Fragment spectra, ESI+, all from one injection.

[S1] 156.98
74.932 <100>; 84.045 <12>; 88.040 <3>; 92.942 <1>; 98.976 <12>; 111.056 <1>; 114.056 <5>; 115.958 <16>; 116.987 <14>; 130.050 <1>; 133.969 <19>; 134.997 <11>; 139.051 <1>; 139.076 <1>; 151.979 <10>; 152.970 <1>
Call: Reads as inorganic or metal-containing ion. RT 10.6 min.

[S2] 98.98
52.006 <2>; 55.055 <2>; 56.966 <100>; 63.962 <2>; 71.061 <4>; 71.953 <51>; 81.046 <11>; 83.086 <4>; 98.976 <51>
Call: Reads as inorganic or metal-containing ion. RT 11.3 min.

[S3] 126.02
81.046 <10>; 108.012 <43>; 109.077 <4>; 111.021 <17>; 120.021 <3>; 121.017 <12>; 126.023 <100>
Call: Unknown. RT 11.5 min.

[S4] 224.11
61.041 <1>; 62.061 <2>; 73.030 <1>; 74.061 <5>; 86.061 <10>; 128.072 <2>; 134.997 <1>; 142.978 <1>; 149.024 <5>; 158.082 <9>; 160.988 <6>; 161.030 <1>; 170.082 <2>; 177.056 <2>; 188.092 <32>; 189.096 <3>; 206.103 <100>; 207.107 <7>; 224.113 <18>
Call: Fragments with one fitting formula: 86.061 C4H8NO+. RT 11.5 min.

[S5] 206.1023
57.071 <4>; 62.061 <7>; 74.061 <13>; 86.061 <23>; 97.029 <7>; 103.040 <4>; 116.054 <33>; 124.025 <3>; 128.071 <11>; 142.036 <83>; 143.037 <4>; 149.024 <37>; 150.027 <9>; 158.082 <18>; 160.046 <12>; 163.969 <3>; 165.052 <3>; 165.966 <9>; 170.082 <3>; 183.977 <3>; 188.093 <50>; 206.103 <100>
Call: Fragments with one fitting formula: 158.082 C7H12NO3+, 128.071 C6H10NO2+, 86.061 C4H8NO+. RT 11.7 min.

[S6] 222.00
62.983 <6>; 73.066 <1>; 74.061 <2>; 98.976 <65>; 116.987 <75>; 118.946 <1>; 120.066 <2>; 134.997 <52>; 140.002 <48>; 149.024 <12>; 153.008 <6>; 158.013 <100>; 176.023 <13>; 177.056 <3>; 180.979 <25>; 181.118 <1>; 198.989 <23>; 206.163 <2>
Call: Reads as metal adduct ion. RT 11.7 min.

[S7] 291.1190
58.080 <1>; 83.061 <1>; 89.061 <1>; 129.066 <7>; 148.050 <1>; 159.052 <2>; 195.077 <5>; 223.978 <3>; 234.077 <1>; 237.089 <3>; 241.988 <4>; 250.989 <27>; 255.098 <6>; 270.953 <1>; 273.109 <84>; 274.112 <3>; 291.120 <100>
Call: Fragments with one fitting formula: 129.066 C5H9N2O2+. RT 12.6 min.

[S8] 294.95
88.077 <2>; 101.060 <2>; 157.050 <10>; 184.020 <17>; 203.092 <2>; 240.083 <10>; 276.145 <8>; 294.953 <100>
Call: Unassigned. RT 13.0 min.

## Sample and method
Sample origin: Avena barbata
Acquired on: Q Exactive
Preparation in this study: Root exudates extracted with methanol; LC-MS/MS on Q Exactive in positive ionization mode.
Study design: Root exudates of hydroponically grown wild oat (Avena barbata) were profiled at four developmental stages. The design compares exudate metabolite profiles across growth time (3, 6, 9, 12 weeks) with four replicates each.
Run details: setting: hydroponic culture; extract: methanol; time: 12 weeks; method: positive mode, MS/MS, Q Exactive; material: root exudate
Study: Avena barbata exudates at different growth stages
Tags: Plant exudates, LCMS, Avena
Accession: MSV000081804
